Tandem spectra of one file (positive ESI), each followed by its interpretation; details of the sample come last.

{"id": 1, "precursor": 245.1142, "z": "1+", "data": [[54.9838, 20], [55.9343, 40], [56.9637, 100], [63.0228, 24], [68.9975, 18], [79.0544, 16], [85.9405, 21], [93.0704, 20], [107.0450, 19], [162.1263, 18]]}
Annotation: Composition C13H18NaO3+; not identified further. This ion alone may not settle the call. Some main peaks are unassigned, so the spectrum may be mixed. Retention 446 s.

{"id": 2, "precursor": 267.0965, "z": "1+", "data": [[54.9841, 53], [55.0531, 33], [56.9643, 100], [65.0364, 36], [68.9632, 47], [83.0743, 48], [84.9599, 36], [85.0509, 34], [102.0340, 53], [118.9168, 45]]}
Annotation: Low-mass fragments fit 102.0340 C7H4N+. Formula: undetermined. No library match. Retention 457 s.

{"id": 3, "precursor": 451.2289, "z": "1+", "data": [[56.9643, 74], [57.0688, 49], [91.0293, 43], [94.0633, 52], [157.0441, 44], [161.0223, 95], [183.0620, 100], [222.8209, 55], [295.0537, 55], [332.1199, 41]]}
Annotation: Low-mass fragments fit 91.0293 C5H3N2+. Formula: undetermined. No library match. Retention 460 s.

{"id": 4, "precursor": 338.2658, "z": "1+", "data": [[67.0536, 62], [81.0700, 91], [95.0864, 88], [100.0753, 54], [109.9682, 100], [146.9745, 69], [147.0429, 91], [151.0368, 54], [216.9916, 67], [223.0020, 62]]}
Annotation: Low-mass fragments fit 81.0700 C6H9+, 67.0536 C5H7+. Formula: undetermined. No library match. Retention 470 s.

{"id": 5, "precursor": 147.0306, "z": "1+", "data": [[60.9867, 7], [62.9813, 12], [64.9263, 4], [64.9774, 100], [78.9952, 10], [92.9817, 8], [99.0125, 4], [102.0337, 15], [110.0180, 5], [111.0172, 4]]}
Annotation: Reads as inorganic or metal-containing ion. Retention 491 s.

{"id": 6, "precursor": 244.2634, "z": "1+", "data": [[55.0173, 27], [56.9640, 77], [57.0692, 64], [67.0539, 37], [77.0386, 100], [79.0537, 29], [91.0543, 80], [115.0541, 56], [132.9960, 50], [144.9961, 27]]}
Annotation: Tentative composition C15H34NO+. Retention 522 s.

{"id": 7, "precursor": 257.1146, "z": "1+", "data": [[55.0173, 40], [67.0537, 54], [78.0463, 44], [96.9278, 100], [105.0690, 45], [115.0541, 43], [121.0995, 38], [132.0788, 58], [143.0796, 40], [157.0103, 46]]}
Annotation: Composition C14H18NaO3+; not identified further. This ion alone may not settle the call. Some main peaks are unassigned, so the spectrum may be mixed. Retention 540 s.

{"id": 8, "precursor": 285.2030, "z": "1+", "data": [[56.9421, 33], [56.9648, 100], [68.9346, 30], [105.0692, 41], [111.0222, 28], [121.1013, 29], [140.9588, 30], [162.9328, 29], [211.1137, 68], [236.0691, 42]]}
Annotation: Formula: undetermined. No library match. Retention 550 s.

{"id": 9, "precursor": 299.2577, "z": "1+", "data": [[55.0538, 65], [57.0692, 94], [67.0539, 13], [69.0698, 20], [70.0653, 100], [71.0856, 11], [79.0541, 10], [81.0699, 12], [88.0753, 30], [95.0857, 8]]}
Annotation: Low-mass fragments fit 95.0857 C7H11+, 88.0753 C4H10NO+, 81.0699 C6H9+, 79.0541 C6H7+, 71.0856 C5H11+, 70.0653 C4H8N+, 69.0698 C5H9+, 67.0539 C5H7+, 57.0692 C4H9+, 55.0538 C4H7+. Commonly read as 70.0653 (proline immonium), though other structures fit. Formula: undetermined. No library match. Retention 554 s.

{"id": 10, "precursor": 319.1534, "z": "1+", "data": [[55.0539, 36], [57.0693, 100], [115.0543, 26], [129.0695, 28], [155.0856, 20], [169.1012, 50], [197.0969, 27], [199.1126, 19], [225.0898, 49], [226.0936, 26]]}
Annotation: Ion C18H23O5+, likely [M+H]+ of C18H22O5; structure open. Retention 565 s.
Peaks: 225.0898: C15H13O2+ loss of C3H10O3 | 169.1012: C13H13+ | 155.0856: C12H11+ | 129.0695: C10H9+ | 115.0543: C9H7+ | 57.0693: C4H9+ | 55.0539: C4H7+

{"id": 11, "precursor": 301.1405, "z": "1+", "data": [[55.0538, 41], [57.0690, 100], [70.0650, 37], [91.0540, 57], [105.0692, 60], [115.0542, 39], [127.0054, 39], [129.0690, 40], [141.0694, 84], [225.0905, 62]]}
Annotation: Low-mass fragments fit 129.0690 C10H9+, 115.0542 C9H7+, 105.0692 C8H9+, 91.0540 C7H7+, 70.0650 C4H8N+, 57.0690 C4H9+, 55.0538 C4H7+. Commonly read as 91.0540 (benzyl or tropylium), 70.0650 (proline immonium), though other structures fit. Formula: undetermined. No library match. Retention 566 s.

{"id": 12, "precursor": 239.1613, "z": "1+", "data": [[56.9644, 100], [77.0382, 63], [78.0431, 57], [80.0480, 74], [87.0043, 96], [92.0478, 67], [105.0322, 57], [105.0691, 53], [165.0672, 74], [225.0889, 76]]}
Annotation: Formula: undetermined. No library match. Retention 569 s.

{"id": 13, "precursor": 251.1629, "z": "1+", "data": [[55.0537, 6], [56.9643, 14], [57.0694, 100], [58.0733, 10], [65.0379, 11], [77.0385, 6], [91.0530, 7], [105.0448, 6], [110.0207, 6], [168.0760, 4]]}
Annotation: Tentative composition C15H23O3+. This scan alone may not settle the call. Retention 578 s.
Peaks: 77.0385: C6H5+ | 65.0379: C5H5+ | 57.0694: C4H9+ | 55.0537: C4H7+

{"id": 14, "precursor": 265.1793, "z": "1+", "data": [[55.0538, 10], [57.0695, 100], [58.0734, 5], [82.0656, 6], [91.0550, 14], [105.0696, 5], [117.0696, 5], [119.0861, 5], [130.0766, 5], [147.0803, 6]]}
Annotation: Ion C16H25O3+, likely [M+H]+ of C16H24O3; structure open. Retention 580 s.
Peaks: 147.0803: C10H11O+ | 119.0861: C9H11+ | 117.0696: C9H9+ | 105.0696: C8H9+ | 91.0550: C7H7+ | 57.0695: C4H9+ | 55.0538: C4H7+

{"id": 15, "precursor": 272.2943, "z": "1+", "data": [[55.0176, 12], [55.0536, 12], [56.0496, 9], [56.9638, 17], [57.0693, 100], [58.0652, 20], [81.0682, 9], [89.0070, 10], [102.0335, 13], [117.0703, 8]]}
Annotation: Ranked ion formulas (unconfirmed): C17H38NO+, score 0.67. If right, neutral C17H37NO, [M+H]+. Under C17H38NO+: fragments: 58.0652 C3H8N+, 57.0693 C4H9+, 56.0496 C3H6N+, 55.0536 C4H7+. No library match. Retention 583 s.

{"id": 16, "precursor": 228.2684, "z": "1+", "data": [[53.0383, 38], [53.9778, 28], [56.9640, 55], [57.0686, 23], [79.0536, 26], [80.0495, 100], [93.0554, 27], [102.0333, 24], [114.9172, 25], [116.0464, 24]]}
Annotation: Tentative composition C15H34N+. Some main peaks are unassigned, so the spectrum may be mixed. Retention 594 s.

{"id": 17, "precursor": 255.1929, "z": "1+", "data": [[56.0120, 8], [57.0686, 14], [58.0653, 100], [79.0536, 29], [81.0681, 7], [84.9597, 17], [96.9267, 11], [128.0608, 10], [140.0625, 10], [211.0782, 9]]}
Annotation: Low-mass fragments fit 79.0536 C6H7+. Formula: undetermined. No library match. Retention 612 s.

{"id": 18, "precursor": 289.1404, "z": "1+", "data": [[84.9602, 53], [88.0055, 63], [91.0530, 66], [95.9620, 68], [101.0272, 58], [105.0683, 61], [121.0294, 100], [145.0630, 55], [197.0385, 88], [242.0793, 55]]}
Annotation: Tentative composition C15H22NaO4+. Some main peaks are unassigned, so the spectrum may be mixed. Retention 617 s.

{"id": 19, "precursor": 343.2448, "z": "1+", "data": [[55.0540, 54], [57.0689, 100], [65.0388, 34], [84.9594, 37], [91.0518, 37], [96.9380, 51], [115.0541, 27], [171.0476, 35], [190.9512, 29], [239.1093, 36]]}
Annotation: Low-mass fragments fit 115.0541 C9H7+, 65.0388 C5H5+, 55.0540 C4H7+. Formula: undetermined. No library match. Retention 618 s.

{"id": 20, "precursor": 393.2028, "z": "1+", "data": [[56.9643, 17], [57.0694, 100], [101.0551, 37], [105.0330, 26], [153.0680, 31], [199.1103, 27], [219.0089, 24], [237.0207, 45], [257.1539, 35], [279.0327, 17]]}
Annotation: Low-mass fragments fit 57.0694 C4H9+. Formula: undetermined. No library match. Retention 623 s.

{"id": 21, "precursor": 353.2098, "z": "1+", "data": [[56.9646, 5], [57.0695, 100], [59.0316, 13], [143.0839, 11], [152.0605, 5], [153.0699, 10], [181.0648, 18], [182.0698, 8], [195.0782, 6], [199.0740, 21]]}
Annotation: Low-mass fragments fit 57.0695 C4H9+. Ranked ion formulas (unconfirmed): C16H34O6P+, score 0.09. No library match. Retention 624 s.

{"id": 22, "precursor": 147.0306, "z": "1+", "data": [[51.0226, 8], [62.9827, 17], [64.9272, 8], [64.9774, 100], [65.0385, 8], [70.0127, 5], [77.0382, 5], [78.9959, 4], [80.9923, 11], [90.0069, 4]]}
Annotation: Reads as inorganic or metal-containing ion. Retention 695 s.

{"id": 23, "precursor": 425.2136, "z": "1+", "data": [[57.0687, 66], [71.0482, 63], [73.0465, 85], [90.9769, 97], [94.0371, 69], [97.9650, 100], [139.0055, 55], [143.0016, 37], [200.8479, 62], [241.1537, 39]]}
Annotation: Formula: undetermined. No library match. Retention 828 s.

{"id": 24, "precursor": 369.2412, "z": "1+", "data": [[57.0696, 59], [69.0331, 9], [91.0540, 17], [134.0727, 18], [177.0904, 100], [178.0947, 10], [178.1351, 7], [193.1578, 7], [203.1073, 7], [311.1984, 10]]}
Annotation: Low-mass fragments fit 91.0540 C7H7+, 57.0696 C4H9+. Commonly read as 91.0540 (benzyl or tropylium), though other structures fit. Ranked ion formulas (unconfirmed): C22H34NaO3+, score 0.21. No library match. Retention 846 s.

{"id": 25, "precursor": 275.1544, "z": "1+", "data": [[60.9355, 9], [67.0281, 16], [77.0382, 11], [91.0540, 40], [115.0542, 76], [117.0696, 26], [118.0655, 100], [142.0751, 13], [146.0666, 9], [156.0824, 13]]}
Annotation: Ion C19H19N2+, likely [M+H]+ of C19H18N2; structure open. Retention 864 s.
Peaks: 118.0655: C8H8N+ | 117.0696: C9H9+ | 115.0542: C9H7+ | 91.0540: C7H7+ | 77.0382: C6H5+ | 67.0281: C3H3N2+

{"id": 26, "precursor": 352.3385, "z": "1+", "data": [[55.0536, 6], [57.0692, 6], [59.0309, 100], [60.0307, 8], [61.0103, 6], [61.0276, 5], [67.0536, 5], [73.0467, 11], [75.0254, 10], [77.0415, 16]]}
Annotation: Low-mass fragments fit 57.0692 C4H9+, 55.0536 C4H7+. Formula: undetermined. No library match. Retention 923 s.

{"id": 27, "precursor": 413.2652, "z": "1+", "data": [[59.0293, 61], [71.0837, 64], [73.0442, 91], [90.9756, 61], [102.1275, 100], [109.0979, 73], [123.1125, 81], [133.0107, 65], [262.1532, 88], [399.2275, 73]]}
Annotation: Tentative composition C24H38NaO4+. This scan alone may not settle the call. Some main peaks are unassigned, so the spectrum may be mixed. Retention 1077 s.

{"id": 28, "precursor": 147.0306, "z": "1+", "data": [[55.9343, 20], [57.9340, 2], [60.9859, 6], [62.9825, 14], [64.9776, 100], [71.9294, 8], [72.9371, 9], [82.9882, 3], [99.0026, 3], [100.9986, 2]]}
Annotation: Reads as inorganic or metal-containing ion. Retention 1262 s.

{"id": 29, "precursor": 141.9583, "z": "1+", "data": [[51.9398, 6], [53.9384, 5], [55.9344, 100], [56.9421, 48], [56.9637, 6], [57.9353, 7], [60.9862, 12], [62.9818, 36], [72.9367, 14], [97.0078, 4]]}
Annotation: Reads as inorganic or metal-containing ion. Retention 1302 s.

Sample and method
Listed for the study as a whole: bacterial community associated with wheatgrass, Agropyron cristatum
MS platform: Agilent iFunnel 6550 Q-ToF LC/MS System
Study design: Time-course study of the metabolic stability of control and wheatgrass-associated mixed microbial cultures.
This injection: material: mixed microbial culture
Study: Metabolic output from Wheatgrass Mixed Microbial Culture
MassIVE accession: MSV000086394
